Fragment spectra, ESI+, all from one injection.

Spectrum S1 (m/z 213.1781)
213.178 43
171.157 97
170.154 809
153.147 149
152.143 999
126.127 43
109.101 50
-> Likely formula C11H21N3O ([M+H]+, ion C11H22N3O+). The selected precursor is its M+1 isotope peak. RT = 3.6 min

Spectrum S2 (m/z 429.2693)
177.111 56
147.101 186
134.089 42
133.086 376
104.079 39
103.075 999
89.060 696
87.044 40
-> [M+H]+ of C19H40O10, probably nonaethylene glycol monomethyl ether, COCCOCCOCCOCCOCCOCCOCCOCCOCCO. Likely class: Organooxygen compounds. RT = 3.4 min.
Peak assignments: 87.044 C4H7O2+; 89.060 C4H9O2+; 103.075 C5H11O2+ (piece *CCOCCOC); 133.086 C6H13O3+; 147.101 C7H15O3+ (piece *CCOCCOCCOC); 177.111 C8H17O4+
Structure candidates for C19H40O10 [M+H]+, most likely first: 76% nonaethylene glycol monomethyl ether, COCCOCCOCCOCCOCCOCCOCCOCCOCCO; 24% something else

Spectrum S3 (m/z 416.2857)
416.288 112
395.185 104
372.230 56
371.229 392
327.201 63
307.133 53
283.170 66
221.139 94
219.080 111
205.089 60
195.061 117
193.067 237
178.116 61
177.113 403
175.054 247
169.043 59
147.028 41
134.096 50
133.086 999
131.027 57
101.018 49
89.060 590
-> Low-mass fragments fit 134.096 C9H12N+, 133.086 C6H13O3+. RT = 3.0 min

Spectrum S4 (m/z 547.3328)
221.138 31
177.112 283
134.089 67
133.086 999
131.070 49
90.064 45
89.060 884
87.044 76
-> [M+H]+ of C24H50O13, probably dodecaethylene glycol, OCCOCCOCCOCCOCCOCCOCCOCCOCCOCCOCCOCCO. Likely class: Organooxygen compounds. RT = 3.4 min.
Peak assignments: 87.044 C4H7O2+; 89.060 C4H9O2+ (piece *CCOCCO); 131.070 C6H11O3+; 133.086 C6H13O3+ (piece *CCOCCOCCO); 177.112 C8H17O4+ (piece *CCOCCOCCOCCO)
Structure candidates for C24H50O13 [M+H]+, most likely first: 83% dodecaethylene glycol, OCCOCCOCCOCCOCCOCCOCCOCCOCCOCCOCCOCCO; 17% something else

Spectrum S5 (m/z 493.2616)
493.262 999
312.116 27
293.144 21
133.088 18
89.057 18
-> Ion formula C21H42NaO11+; adduct and structure open. This ion alone may not settle the call. RT = 3.4 min

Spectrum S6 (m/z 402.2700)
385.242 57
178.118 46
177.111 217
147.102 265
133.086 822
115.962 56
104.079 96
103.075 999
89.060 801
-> [M+NH4]+ of C17H36O9, probably COCCOCCOCCOCCOCCOCCOCCOCCO. Likely class: Organooxygen compounds. RT = 3.3 min.
Peak assignments: 89.060 C4H9O2+; 103.075 C5H11O2+ (piece *CCOCCOC); 133.086 C6H13O3+; 147.102 C7H15O3+ (piece *CCOCCOCCOC); 177.111 C8H17O4+; 385.242 C17H37O9+ (loss of NH3)
Structure candidates for C17H36O9 [M+NH4]+, most likely first: 77% COCCOCCOCCOCCOCCOCCOCCOCCO; 23% something else

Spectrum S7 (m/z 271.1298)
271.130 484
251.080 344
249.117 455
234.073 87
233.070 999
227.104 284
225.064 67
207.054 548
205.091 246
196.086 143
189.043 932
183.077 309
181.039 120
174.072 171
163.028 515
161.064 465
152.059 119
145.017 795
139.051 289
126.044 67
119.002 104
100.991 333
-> Likely calcium adduct ion: CaC9H24N2O3Na+. RT = 3.4 min

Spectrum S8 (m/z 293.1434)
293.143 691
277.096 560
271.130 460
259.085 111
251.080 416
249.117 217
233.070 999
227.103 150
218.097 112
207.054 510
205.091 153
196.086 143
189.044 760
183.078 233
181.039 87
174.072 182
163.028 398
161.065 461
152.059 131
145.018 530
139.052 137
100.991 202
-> Likely calcium adduct ion: CaC15H25O3+. RT = 3.5 min

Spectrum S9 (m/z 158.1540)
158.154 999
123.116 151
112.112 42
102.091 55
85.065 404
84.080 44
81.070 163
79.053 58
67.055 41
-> Tentatively 2,2,6,6-Tetramethyl-4-piperidinol, CC1(C)CC(O)CC(C)(C)N1 (C9H19NO, [M+H]+). RT = 0.2 min.
Peak assignments: 81.070 C6H9+ (loss of C3H11NO); 84.080 C5H10N+ (loss of C4H10O); 85.065 C5H9O+ (loss of C4H11N); 102.091 C5H12NO+ (loss of C4H8); 112.112 C7H14N+ (loss of C2H6O); 123.116 C9H15+ (loss of H2O + NH3); 158.154 precursor
Structure candidates for C9H19NO [M+H]+, most likely first: 53% 2,2,6,6-Tetramethyl-4-piperidinol, CC1(C)CC(O)CC(C)(C)N1; 6% 6-ethyl-2,2-dimethylpiperidin-4-ol, CCC1CC(O)CC(C)(C)N1; 3% 5-amino-1,3,3-trimethylcyclohexan-1-ol, CC1(C)CC(N)CC(C)(O)C1; 38% something else

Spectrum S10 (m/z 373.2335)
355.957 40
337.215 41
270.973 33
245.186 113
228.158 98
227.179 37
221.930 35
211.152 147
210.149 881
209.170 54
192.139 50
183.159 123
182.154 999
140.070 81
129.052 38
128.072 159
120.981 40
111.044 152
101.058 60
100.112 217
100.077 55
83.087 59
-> [M+H]+ of C18H32N2O6, probably O=C(O)CCCCC(=O)NCCCCCCNC(=O)CCCCC(=O)O. RT = 3.4 min.
Peak assignments: 100.112 C6H14N+; 111.044 C6H7O2+; 140.070 C7H10NO2+; 182.154 C11H20NO+; 210.149 C12H20NO2+; 228.158 C12H22NO3+ (piece *CCCCCCNC(=O)CCCCC(=O)O); 245.186 C12H25N2O3+ (piece *NCCCCCCNC(=O)CCCCC(=O)O)
Structure candidates for C18H32N2O6 [M+H]+, most likely first: 78% O=C(O)CCCCC(=O)NCCCCCCNC(=O)CCCCC(=O)O; 22% something else

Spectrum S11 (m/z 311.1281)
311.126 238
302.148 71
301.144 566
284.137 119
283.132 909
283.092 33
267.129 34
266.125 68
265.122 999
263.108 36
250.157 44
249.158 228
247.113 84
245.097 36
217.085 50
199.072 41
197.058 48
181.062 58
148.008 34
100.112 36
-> Ion formula probably C19H19O4+. RT = 2.1 min.
Peak assignments: 217.085 C13H13O3+ (loss of C6H6O); 265.122 C18H17O2+ (loss of CH2O2); 283.132 C18H19O3+ (loss of CO); 311.126 precursor

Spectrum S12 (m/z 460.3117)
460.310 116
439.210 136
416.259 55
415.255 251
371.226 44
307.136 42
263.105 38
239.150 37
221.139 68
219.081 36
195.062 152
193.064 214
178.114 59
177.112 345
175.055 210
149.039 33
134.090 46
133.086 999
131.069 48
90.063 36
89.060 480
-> Tentatively PEG-10EO, CCOCCOCCOCCOCCOCCOCCOCCOCCOCCO (C20H42O10, [M+NH4]+). Likely class: Organooxygen compounds. RT = 3.1 min.
Peak assignments: 89.060 C4H9O2+; 131.069 C6H11O3+; 133.086 C6H13O3+; 177.112 C8H17O4+; 221.139 C10H21O5+; 371.226 C16H35O9+ (loss of C4H11NO); 460.310 precursor
Structure candidates for C20H42O10 [M+NH4]+, most likely first: 51% PEG-10EO, CCOCCOCCOCCOCCOCCOCCOCCOCCOCCO; 49% something else

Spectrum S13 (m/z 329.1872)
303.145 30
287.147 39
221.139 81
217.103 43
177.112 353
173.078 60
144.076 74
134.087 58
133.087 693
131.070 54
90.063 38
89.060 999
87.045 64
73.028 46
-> Low-mass fragments fit 131.070 C6H11O3+, 89.060 C4H9O2+. RT = 3.6 min

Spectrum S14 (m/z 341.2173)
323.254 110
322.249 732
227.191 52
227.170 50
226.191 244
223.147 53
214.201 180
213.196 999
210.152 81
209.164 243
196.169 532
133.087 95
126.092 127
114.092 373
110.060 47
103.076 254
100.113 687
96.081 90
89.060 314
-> Ion formula probably C15H33O8+. Some main peaks are unassigned, so the spectrum may be mixed. RT = 3.2 min

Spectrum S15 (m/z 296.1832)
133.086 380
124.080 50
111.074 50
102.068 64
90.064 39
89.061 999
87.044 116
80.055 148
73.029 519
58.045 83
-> Low-mass fragments fit 133.086 C6H13O3+, 87.044 C4H7O2+. RT = 3.5 min

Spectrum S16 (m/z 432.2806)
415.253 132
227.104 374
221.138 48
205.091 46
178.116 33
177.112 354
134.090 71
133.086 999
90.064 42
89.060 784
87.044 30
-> [M+NH4]+ of C18H38O10, probably Nonaethylene glycol, OCCOCCOCCOCCOCCOCCOCCOCCOCCO. Likely class: Organooxygen compounds. RT = 3.1 min.
Peak assignments: 89.060 C4H9O2+ (piece *CCOCCO); 133.086 C6H13O3+ (piece *CCOCCOCCO); 177.112 C8H17O4+ (piece *CCOCCOCCOCCO); 221.138 C10H21O5+ (piece *CCOCCOCCOCCOCCO); 415.253 C18H39O10+ (loss of NH3)
Structure candidates for C18H38O10 [M+NH4]+, most likely first: 86% Nonaethylene glycol, OCCOCCOCCOCCOCCOCCOCCOCCOCCO; 14% something else

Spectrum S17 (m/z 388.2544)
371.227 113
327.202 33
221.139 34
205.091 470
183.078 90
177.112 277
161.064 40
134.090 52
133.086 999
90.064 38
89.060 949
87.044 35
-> [M+NH4]+ of C16H34O9, probably Octaethylene glycol, OCCOCCOCCOCCOCCOCCOCCOCCO. Likely class: Organooxygen compounds. RT = 3.0 min.
Peak assignments: 89.060 C4H9O2+ (piece *CCOCCO); 133.086 C6H13O3+ (piece *CCOCCOCCO); 177.112 C8H17O4+ (piece *CCOCCOCCOCCO); 371.227 C16H35O9+ (loss of NH3)
Structure candidates for C16H34O9 [M+NH4]+, most likely first: 85% Octaethylene glycol, OCCOCCOCCOCCOCCOCCOCCOCCO; 15% something else

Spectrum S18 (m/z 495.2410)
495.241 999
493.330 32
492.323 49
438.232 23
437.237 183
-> Ion formula probably C20H40NaO12+. RT = 3.3 min

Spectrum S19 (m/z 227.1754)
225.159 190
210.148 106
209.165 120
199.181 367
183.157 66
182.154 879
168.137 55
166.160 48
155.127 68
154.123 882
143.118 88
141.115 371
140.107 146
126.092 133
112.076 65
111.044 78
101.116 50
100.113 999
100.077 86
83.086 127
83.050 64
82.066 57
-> Tentatively 1,8-diazacyclotetradecane-2,7-dione, O=C1CCCCC(=O)NCCCCCCN1 (C12H22N2O2, [M+H]+). RT = 3.6 min.
Peak assignments: 82.066 C5H8N+; 83.050 C5H7O+; 83.086 C6H11+; 100.113 C6H14N+; 111.044 C6H7O2+; 112.076 C6H10NO+; 126.092 C7H12NO+; 140.107 C8H14NO+ (loss of C4H9NO); 154.123 C9H16NO+ (loss of C3H7NO); 166.160 C11H20N+ (loss of CH3NO2); 168.137 C10H18NO+ (loss of C2H5NO); 182.154 C11H20NO+ (loss of CH3NO); 199.181 C11H23N2O+ (loss of CO); 209.165 C12H21N2O+ (loss of H2O); 210.148 C12H20NO2+ (loss of NH3)
Structure candidates for C12H22N2O2 [M+H]+, most likely first: 58% 1,8-diazacyclotetradecane-2,7-dione, O=C1CCCCC(=O)NCCCCCCN1; 42% something else

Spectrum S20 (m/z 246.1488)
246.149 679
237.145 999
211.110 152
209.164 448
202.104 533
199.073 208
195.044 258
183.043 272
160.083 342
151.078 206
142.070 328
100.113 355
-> Ion formula probably C15H20NO2+. A better scan would help confirm this. Some main peaks are unassigned, so the spectrum may be mixed. RT = 2.0 min

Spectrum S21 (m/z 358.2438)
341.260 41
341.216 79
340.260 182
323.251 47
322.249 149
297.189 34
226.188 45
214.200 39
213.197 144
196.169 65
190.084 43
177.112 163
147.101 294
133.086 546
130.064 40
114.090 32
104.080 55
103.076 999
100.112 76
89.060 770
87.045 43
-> Tentatively COCCOCCOCCOCCOCCOCCOCCO (C15H32O8, [M+NH4]+). Likely class: Organooxygen compounds. RT = 3.2 min.
Peak assignments: 87.045 C4H7O2+; 89.060 C4H9O2+; 103.076 C5H11O2+; 133.086 C6H13O3+; 147.101 C7H15O3+; 177.112 C8H17O4+; 196.169 C12H22NO+; 341.216 C15H33O8+ (loss of NH3)
Structure candidates for C15H32O8 [M+NH4]+, most likely first: 61% COCCOCCOCCOCCOCCOCCOCCO; 39% something else

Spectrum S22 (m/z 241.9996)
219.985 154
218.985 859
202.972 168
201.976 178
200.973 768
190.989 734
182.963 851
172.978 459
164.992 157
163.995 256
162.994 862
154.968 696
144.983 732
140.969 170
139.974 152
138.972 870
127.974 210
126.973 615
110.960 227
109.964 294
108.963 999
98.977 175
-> Likely inorganic or metal-containing ion. RT = 0.2 min

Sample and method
Source given for the study: Marine Sediment
Acquired on: impact
Sample: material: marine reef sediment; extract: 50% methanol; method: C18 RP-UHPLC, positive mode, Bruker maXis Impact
Title: SEED Sediment Samples Dec 2018
Keywords: Marine Sediment, Reef, Soil
MassIVE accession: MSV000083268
